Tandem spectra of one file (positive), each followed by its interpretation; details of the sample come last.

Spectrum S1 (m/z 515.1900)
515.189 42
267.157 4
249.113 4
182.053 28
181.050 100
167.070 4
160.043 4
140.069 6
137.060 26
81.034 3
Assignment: Ion C25H32NaO10+, likely [M+Na]+ of C25H32O10; structure open. Confidence 0.76. Retention 2.1 min.
Structure candidates for C25H32O10 [M+Na]+, most likely first: COc1cc(C(=O)OCC2OC(OC(C)CCc3ccccc3)C(O)C(O)C2O)cc(OC)c1O (in silico): 0.20; something else: 0.80
Peak formulas, by exact mass: m/z 515.189 C25H32NaO10+ (precursor); m/z 267.157 C13H24NaO4+; m/z 249.113 C14H17O4+; m/z 181.050 C9H9O4+; m/z 137.060 C8H9O2+

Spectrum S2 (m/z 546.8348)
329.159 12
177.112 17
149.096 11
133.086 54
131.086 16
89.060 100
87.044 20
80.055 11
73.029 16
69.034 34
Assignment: Low-mass fragments fit 149.096 C10H13O+, 131.086 C10H11+, 89.060 C4H9O2+, 87.044 C4H7O2+, 73.029 C3H5O2+, 69.034 C4H5O+. Retention 2.5 min.

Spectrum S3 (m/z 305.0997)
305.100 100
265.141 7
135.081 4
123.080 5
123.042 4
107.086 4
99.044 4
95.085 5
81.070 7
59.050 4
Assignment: Ion C14H18NaO6+, likely [M+Na]+ of C14H18O6; structure open. Confidence 0.79. Retention 2.8 min.
Structure candidates for C14H18O6 [M+Na]+, most likely first: diethyl 2,5-dioxobicyclo[2.2.2]octane-1,4-dicarboxylate, CCOC(=O)C12CCC(C(=O)OCC)(CC1=O)C(=O)C2: 0.12; something else: 0.88
Peak formulas, by exact mass: m/z 305.100 C14H18NaO6+ (precursor); m/z 135.081 C9H11O+; m/z 123.080 C8H11O+; m/z 123.042 C5H8NaO2+; m/z 107.086 C8H11+; m/z 99.044 C5H7O2+; m/z 95.085 C7H11+; m/z 81.070 C6H9+; m/z 59.050 C3H7O+

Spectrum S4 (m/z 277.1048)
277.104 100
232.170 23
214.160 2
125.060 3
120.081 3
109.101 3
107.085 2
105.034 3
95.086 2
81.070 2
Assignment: Low-mass fragments fit 120.081 C8H10N+, 109.101 C8H13+, 107.085 C8H11+, 95.086 C7H11+, 81.070 C6H9+. Retention 2.5 min.

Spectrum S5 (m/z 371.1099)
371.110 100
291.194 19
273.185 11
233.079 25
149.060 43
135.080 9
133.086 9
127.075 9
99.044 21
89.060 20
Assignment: Ion C18H20NaO7+, likely [M+Na]+ of C18H20O7; structure open. Confidence 0.80. Retention 2.6 min.
Peak formulas, by exact mass: m/z 371.110 C18H20NaO7+ (precursor); m/z 233.079 C11H14NaO4+; m/z 149.060 C9H9O2+; m/z 135.080 C9H11O+; m/z 133.086 C6H13O3+; m/z 127.075 C7H11O2+; m/z 99.044 C5H7O2+; m/z 89.060 C4H9O2+

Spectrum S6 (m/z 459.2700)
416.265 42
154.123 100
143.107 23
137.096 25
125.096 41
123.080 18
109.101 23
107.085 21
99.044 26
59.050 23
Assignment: Ion C22H39N2O8+, likely [M+H]+ of C22H38N2O8; structure open. This scan alone may not settle the call. Confidence 0.87. Retention 2.8 min.
Peak formulas, by exact mass: m/z 416.265 C21H38NO7+ (loss of HNCO); m/z 154.123 C9H16NO+; m/z 143.107 C8H15O2+; m/z 137.096 C9H13O+; m/z 125.096 C8H13O+; m/z 123.080 C8H11O+; m/z 109.101 C8H13+; m/z 107.085 C8H11+; m/z 99.044 C5H7O2+; m/z 59.050 C3H7O+

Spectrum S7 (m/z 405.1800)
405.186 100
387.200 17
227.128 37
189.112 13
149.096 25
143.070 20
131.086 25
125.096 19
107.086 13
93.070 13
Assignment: Ranked ion formulas (unconfirmed): C24H25N2O4+ (score 0.09, explains 90%). Low-mass fragments fit 143.070 C7H11O3+, 131.086 C10H11+, 107.086 C8H11+, 93.070 C7H9+. Retention 2.8 min.

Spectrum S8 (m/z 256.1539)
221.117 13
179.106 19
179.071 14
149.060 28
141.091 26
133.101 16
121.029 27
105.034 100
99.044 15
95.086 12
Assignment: Ion C13H22NO4+, likely [M+NH4]+ of C13H18O4; structure open. Confidence 0.88. Retention 2.5 min.
Peak formulas, by exact mass: m/z 221.117 C13H17O3+ (loss of H2O + NH3); m/z 179.106 C11H15O2+ (loss of C2H7NO2); m/z 179.071 C10H11O3+ (loss of C3H11NO); m/z 141.091 C8H13O2+; m/z 133.101 C10H13+; m/z 121.029 C7H5O2+; m/z 105.034 C7H5O+; m/z 99.044 C5H7O2+; m/z 95.086 C7H11+

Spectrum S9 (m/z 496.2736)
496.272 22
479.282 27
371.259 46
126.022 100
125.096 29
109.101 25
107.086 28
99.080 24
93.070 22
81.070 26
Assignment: Composition C26H42NO6S+; not identified further. Class: Steroids and steroid derivatives. This scan alone may not settle the call. Confidence 0.91. Retention 2.8 min.
Peak formulas, by exact mass: m/z 496.272 C26H42NO6S+ (precursor); m/z 371.259 C24H35O3+; m/z 126.022 C2H8NO3S+; m/z 125.096 C8H13O+; m/z 109.101 C8H13+; m/z 107.086 C8H11+; m/z 99.080 C6H11O+; m/z 93.070 C7H9+; m/z 81.070 C6H9+

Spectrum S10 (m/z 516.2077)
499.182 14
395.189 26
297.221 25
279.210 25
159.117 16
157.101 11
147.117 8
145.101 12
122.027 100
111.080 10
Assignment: Ion C24H38NO7S2+, likely [M+H]+ of C24H37NO7S2; structure open. Confidence 0.71. Retention 2.4 min.
Structure candidates for C24H37NO7S2 [M+H]+, most likely first: CC(=O)C1C(SCC(N)C(=O)O)CC2C3CC=C4CC(OS(=O)(=O)O)CCC4(C)C3CCC21C (in silico): 0.15; something else: 0.85
Peak formulas, by exact mass: m/z 499.182 C24H35O7S2+ (loss of NH3); m/z 395.189 C21H31O5S+; m/z 297.221 C21H29O+; m/z 279.210 C21H27+; m/z 159.117 C12H15+; m/z 157.101 C12H13+; m/z 147.117 C11H15+; m/z 145.101 C11H13+; m/z 122.027 C3H8NO2S+; m/z 111.080 C7H11O+

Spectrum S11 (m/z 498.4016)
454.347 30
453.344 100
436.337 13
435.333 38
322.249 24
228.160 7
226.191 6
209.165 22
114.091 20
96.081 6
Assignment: Precursor loses C2H7N to 453.344. Low-mass fragments fit 96.081 C6H10N+. Retention 2.1 min.

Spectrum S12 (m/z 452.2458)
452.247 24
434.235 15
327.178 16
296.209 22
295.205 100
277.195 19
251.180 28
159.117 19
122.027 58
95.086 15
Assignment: Best ion formula, uncertain: C24H38NO5S+. This scan alone may not settle the call. Confidence 0.72. Retention 2.8 min.
Peak formulas, by exact mass: m/z 452.247 C24H38NO5S+ (precursor); m/z 434.235 C24H36NO4S+ (loss of H2O); m/z 327.178 C21H27OS+; m/z 295.205 C21H27O+; m/z 277.195 C21H25+; m/z 251.180 C19H23+; m/z 159.117 C12H15+; m/z 122.027 C3H8NO2S+; m/z 95.086 C7H11+

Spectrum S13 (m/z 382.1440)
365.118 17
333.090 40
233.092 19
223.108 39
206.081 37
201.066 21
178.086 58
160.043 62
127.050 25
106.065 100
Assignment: Ion C17H24N3O5S+, likely [M+H]+ of C17H23N3O5S; structure open. Class: Carboxylic acids and derivatives. Confidence 0.80. Retention 2.0 min.
Structure candidates for C17H23N3O5S [M+H]+, most likely first: COC(=O)C(NC(=O)C(N)c1ccccc1)C1NC(C(=O)O)C(C)(C)S1 (in silico): 0.14; something else: 0.86
Peak formulas, by exact mass: m/z 365.118 C17H21N2O5S+ (loss of NH3); m/z 333.090 C16H17N2O4S+ (loss of CH7NO); m/z 233.092 C12H13N2O3+; m/z 223.108 C11H15N2O3+; m/z 206.081 C11H12NO3+; m/z 201.066 C11H9N2O2+; m/z 178.086 C10H12NO2+; m/z 160.043 C6H10NO2S+; m/z 127.050 C5H7N2O2+; m/z 106.065 C7H8N+

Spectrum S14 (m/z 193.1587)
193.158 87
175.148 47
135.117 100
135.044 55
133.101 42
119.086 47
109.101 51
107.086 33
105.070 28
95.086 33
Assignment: Ion C13H21O+, likely [M+H]+ of C13H20O; structure open. Confidence 0.77. Retention 2.3 min.
Peak formulas, by exact mass: m/z 193.158 C13H21O+ (precursor); m/z 175.148 C13H19+ (loss of H2O); m/z 135.117 C10H15+ (loss of C3H6O); m/z 133.101 C10H13+ (loss of C3H8O); m/z 119.086 C9H11+ (loss of C4H10O); m/z 109.101 C8H13+ (loss of C5H8O); m/z 107.086 C8H11+ (loss of C5H10O); m/z 105.070 C8H9+ (loss of C5H12O); m/z 95.086 C7H11+ (loss of C6H10O)

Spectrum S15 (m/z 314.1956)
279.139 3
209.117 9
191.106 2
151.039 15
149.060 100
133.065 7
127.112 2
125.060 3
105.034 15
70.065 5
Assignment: Best ion formula, uncertain: C16H28NO5+. Confidence 0.58. Retention 2.1 min.
Structure candidates for C16H24O5 [M+NH4]+, most likely first: 2-[2-(2-propan-2-yloxyethoxy)ethoxy]ethyl benzoate, CC(C)OCCOCCOCCOC(=O)c1ccccc1: 0.08; 2-[2-(2-propoxyethoxy)ethoxy]ethyl benzoate, CCCOCCOCCOCCOC(=O)c1ccccc1 (in silico): 0.03; something else: 0.89
Peak formulas, by exact mass: m/z 209.117 C12H17O3+; m/z 151.039 C8H7O3+; m/z 149.060 C9H9O2+; m/z 133.065 C9H9O+; m/z 105.034 C7H5O+

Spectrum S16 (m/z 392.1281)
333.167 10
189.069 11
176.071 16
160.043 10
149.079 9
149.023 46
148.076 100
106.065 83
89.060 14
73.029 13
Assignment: Tentatively CC(=O)NC(C(=O)NC1C(=O)N2C1SC(C)(C)C2C(=O)O)c1ccccc1 or a related isomer (C18H21N3O5S, [M+H]+). Confidence 0.66. Retention 2.4 min.
Structure candidates for C18H21N3O5S [M+H]+, most likely first: CC(=O)NC(C(=O)NC1C(=O)N2C1SC(C)(C)C2C(=O)O)c1ccccc1: 0.66; something else: 0.34
Peak formulas, by exact mass: m/z 176.071 C10H10NO2+; m/z 160.043 C6H10NO2S+; m/z 149.023 C8H5O3+; m/z 148.076 C9H10NO+; m/z 106.065 C7H8N+; m/z 73.029 C3H5O2+

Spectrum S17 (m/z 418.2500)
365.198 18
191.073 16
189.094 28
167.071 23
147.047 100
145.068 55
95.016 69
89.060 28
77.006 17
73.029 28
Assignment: Low-mass fragments fit 89.060 C4H9O2+, 73.029 C3H5O2+. Retention 2.0 min.

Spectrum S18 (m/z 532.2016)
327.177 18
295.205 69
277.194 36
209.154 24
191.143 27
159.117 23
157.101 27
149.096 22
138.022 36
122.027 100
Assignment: Ranked ion formulas (unconfirmed): C27H34NO8S+ (score 0.22, explains 100%). Low-mass fragments fit 159.117 C12H15+, 157.101 C12H13+, 149.096 C10H13O+. Retention 2.2 min.

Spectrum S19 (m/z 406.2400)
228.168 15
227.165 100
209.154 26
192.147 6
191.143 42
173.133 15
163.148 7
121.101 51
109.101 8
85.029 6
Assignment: Ranked ion formulas (unconfirmed): C26H32NO3+ (score 0.11, explains 85%). Low-mass fragments fit 173.133 C13H17+, 163.148 C12H19+, 121.101 C9H13+, 109.101 C8H13+, 85.029 C4H5O2+. Retention 2.1 min.

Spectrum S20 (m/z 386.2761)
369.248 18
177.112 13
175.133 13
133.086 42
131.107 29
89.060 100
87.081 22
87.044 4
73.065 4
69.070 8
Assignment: [M+NH4]+ of C17H36O8; best candidate, uncertain: CCCOCCOCCOCCOCCOCCOCCOCCO. Class: Organooxygen compounds. Confidence 0.62. Retention 2.4 min.
Structure candidates for C17H36O8 [M+NH4]+, most likely first: CCCOCCOCCOCCOCCOCCOCCOCCO: 0.62; CC(C)OCCOCCOCCOCCOCCOCCOCCO: 0.06; something else: 0.32
Peak formulas, by exact mass: m/z 369.248 C17H37O8+ (loss of NH3); m/z 177.112 C8H17O4+; m/z 175.133 C9H19O3+; m/z 133.086 C6H13O3+; m/z 131.107 C7H15O2+; m/z 89.060 C4H9O2+; m/z 87.081 C5H11O+; m/z 87.044 C4H7O2+; m/z 73.065 C4H9O+; m/z 69.070 C5H9+

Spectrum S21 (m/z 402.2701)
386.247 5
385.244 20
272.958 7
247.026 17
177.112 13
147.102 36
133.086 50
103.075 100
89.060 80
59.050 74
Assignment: [M+NH4]+ of C17H36O9, probably COCCOCCOCCOCCOCCOCCOCCOCCO. Class: Organooxygen compounds. Confidence 0.74. Retention 2.0 min.
Structure candidates for C17H36O9 [M+NH4]+, most likely first: COCCOCCOCCOCCOCCOCCOCCOCCO: 0.74; something else: 0.26
Peak formulas, by exact mass: m/z 385.244 C17H37O9+ (loss of NH3); m/z 177.112 C8H17O4+; m/z 147.102 C7H15O3+ (piece *CCOCCOCCOC); m/z 133.086 C6H13O3+; m/z 103.075 C5H11O2+ (piece *CCOCCOC); m/z 89.060 C4H9O2+; m/z 59.050 C3H7O+

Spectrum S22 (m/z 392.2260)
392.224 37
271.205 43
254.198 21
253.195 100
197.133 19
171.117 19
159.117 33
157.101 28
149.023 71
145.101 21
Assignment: Best ion formula, uncertain: C22H34NO3S+. Confidence 0.81. Retention 2.6 min.
Peak formulas, by exact mass: m/z 392.224 C22H34NO3S+ (precursor); m/z 271.205 C19H27O+; m/z 253.195 C19H25+; m/z 197.133 C15H17+; m/z 171.117 C13H15+; m/z 159.117 C12H15+; m/z 157.101 C12H13+; m/z 149.023 C8H5O3+; m/z 145.101 C11H13+

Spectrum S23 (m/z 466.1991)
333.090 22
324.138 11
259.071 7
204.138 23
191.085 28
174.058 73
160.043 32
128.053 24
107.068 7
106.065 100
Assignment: Ranked ion formulas (unconfirmed): C22H32N3O6S+ (score 0.12, explains 100%). Low-mass fragments fit 106.065 C7H8N+. Retention 2.2 min.

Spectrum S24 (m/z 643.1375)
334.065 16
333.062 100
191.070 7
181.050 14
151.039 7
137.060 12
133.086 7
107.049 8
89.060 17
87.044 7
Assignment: Low-mass fragments fit 89.060 C4H9O2+, 87.044 C4H7O2+. Retention 2.6 min.

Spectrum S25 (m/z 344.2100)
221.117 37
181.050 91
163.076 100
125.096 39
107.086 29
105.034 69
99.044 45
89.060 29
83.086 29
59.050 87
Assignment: Low-mass fragments fit 107.086 C8H11+, 89.060 C4H9O2+, 83.086 C6H11+, 59.050 C3H7O+. Retention 2.7 min.

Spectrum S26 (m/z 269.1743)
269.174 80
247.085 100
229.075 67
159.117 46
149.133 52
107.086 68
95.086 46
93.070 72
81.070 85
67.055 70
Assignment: Composition C15H25O4+; not identified further. Confidence 1.00. Retention 2.8 min.
Peak formulas, by exact mass: m/z 269.174 C15H25O4+ (precursor); m/z 159.117 C12H15+; m/z 149.133 C11H17+; m/z 107.086 C8H11+; m/z 95.086 C7H11+; m/z 93.070 C7H9+; m/z 81.070 C6H9+; m/z 67.055 C5H7+

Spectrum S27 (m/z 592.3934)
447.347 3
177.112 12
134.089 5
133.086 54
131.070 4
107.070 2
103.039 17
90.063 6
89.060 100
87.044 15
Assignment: Ion C26H58NO13+, likely [M+NH4]+ of C26H54O13; structure open. Class: Organooxygen compounds. Confidence 0.80. Retention 2.1 min.
Structure candidates for C26H54O13 [M+NH4]+, most likely first: CCOCCOCCOCCOCCOCCOCCOCCOCCOCCOCCOCCOCCO: 0.16; OCCOCCOCCOCCOCCOCCCCOCCOCCOCCOCCOCCOCCO: 0.09; something else: 0.75
Peak formulas, by exact mass: m/z 177.112 C8H17O4+; m/z 133.086 C6H13O3+; m/z 131.070 C6H11O3+; m/z 103.039 C4H7O3+; m/z 89.060 C4H9O2+; m/z 87.044 C4H7O2+

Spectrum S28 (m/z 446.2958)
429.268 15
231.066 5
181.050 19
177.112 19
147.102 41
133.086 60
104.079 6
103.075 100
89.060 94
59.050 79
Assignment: [M+NH4]+ of C19H40O10, probably nonaethylene glycol monomethyl ether, COCCOCCOCCOCCOCCOCCOCCOCCOCCO. Class: Organooxygen compounds. Confidence 0.74. Retention 2.1 min.
Structure candidates for C19H40O10 [M+NH4]+, most likely first: nonaethylene glycol monomethyl ether, COCCOCCOCCOCCOCCOCCOCCOCCOCCO: 0.74; something else: 0.26
Peak formulas, by exact mass: m/z 429.268 C19H41O10+ (loss of NH3); m/z 181.050 C9H9O4+; m/z 177.112 C8H17O4+; m/z 147.102 C7H15O3+ (piece *CCOCCOCCOC); m/z 133.086 C6H13O3+; m/z 103.075 C5H11O2+ (piece *CCOCCOC); m/z 89.060 C4H9O2+; m/z 59.050 C3H7O+

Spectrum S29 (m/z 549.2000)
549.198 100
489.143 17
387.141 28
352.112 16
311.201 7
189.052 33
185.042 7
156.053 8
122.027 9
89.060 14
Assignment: Low-mass fragments fit 89.060 C4H9O2+. Retention 1.9 min.

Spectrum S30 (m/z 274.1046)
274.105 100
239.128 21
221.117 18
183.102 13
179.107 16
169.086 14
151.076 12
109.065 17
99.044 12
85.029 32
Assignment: [M+Na]+ of C13H17NO4, probably CCOC(=O)C(Cc1ccc(O)cc1)NC(C)=O. This ion alone may not settle the call. Confidence 0.73. Retention 2.2 min.
Peak formulas, by exact mass: m/z 274.105 C13H17NNaO4+ (precursor); m/z 221.117 C13H17O3+ (loss of NNaO); m/z 183.102 C10H15O3+ (loss of C3H2NNaO); m/z 179.107 C11H15O2+ (loss of C2H2NNaO2); m/z 169.086 C9H13O3+; m/z 151.076 C9H11O2+; m/z 109.065 C7H9O+ (piece *Cc1ccc(O)cc1); m/z 99.044 C5H7O2+; m/z 85.029 C4H5O2+

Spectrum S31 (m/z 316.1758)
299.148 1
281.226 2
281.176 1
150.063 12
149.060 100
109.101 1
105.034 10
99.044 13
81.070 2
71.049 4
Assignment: [M+NH4]+ of C15H22O6, probably 2-[2-[2-(2-hydroxyethoxy)ethoxy]ethoxy]ethyl benzoate, O=C(OCCOCCOCCOCCO)c1ccccc1. Confidence 0.74. Retention 2.6 min.
Structure candidates for C15H22O6 [M+NH4]+, most likely first: 2-[2-[2-(2-hydroxyethoxy)ethoxy]ethoxy]ethyl benzoate, O=C(OCCOCCOCCOCCO)c1ccccc1: 0.74; something else: 0.26
Peak formulas, by exact mass: m/z 149.060 C9H9O2+ (piece *CCOC(=O)c1ccccc1); m/z 105.034 C7H5O+ benzoyl; m/z 99.044 C5H7O2+; m/z 71.049 C4H7O+

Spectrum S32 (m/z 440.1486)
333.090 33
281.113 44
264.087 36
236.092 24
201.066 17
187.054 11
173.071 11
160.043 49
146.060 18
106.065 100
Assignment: Ion C19H26N3O7S+, likely [M+H]+ of C19H25N3O7S; structure open. Confidence 0.78. Retention 2.0 min.
Peak formulas, by exact mass: m/z 333.090 C16H17N2O4S+; m/z 281.113 C13H17N2O5+; m/z 264.087 C13H14NO5+; m/z 236.092 C12H14NO4+; m/z 201.066 C11H9N2O2+; m/z 173.071 C10H9N2O+; m/z 160.043 C6H10NO2S+; m/z 146.060 C9H8NO+; m/z 106.065 C7H8N+

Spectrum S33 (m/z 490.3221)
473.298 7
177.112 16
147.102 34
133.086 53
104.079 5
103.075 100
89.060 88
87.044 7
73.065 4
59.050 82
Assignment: [M+NH4]+ of C21H44O11, probably COCCOCCOCCOCCOCCOCCOCCOCCOCCOCCO. Class: Organooxygen compounds. Confidence 0.73. Retention 2.2 min.
Structure candidates for C21H44O11 [M+NH4]+, most likely first: COCCOCCOCCOCCOCCOCCOCCOCCOCCOCCO: 0.73; something else: 0.27
Peak formulas, by exact mass: m/z 473.298 C21H45O11+ (loss of NH3); m/z 177.112 C8H17O4+; m/z 147.102 C7H15O3+ (piece *CCOCCOCCOC); m/z 133.086 C6H13O3+; m/z 103.075 C5H11O2+ (piece *CCOCCOC); m/z 89.060 C4H9O2+; m/z 87.044 C4H7O2+; m/z 59.050 C3H7O+

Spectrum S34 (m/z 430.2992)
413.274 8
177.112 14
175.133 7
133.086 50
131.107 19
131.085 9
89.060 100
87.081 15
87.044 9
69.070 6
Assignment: [M+NH4]+ of C19H40O9; best candidate, uncertain: CCCOCCOCCOCCOCCOCCOCCOCCOCCO. Class: Organooxygen compounds. Confidence 0.52. Retention 2.5 min.
Structure candidates for C19H40O9 [M+NH4]+, most likely first: CCCOCCOCCOCCOCCOCCOCCOCCOCCO: 0.52; CC(C)OCCOCCOCCOCCOCCOCCOCCOCCO: 0.07; something else: 0.41
Peak formulas, by exact mass: m/z 413.274 C19H41O9+ (loss of NH3); m/z 177.112 C8H17O4+; m/z 175.133 C9H19O3+; m/z 133.086 C6H13O3+; m/z 131.107 C7H15O2+; m/z 131.085 C10H11+; m/z 89.060 C4H9O2+; m/z 87.081 C5H11O+; m/z 87.044 C4H7O2+; m/z 69.070 C5H9+

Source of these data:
Organism or sample type: Homo sapiens
Instrument: Q Exactive
Time: day 1
Extract: ethanol-water (9:1)
Method: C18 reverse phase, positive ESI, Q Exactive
